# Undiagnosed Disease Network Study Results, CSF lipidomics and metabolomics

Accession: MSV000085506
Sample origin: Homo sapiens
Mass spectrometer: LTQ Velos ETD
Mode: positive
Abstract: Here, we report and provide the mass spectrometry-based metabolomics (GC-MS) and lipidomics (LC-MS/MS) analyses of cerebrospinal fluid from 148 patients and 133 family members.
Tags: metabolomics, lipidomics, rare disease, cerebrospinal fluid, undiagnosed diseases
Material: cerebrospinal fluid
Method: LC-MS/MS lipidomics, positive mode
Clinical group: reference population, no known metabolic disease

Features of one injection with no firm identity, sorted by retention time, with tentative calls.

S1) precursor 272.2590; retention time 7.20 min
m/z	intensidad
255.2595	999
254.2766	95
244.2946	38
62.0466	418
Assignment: The ion is C16H34NO2+. This scan alone may not settle the call. Much of the strong signal is not assigned to this ion.

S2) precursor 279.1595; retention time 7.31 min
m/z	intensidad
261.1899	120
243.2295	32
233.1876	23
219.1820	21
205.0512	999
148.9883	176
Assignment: The ion is C16H23O4+. This scan alone may not settle the call. Much of the strong signal is not assigned to this ion.

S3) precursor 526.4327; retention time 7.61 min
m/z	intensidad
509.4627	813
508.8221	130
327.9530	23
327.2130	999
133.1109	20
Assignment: The ion is C27H60NO8+. This scan alone may not settle the call. Much of the strong signal is not assigned to this ion.
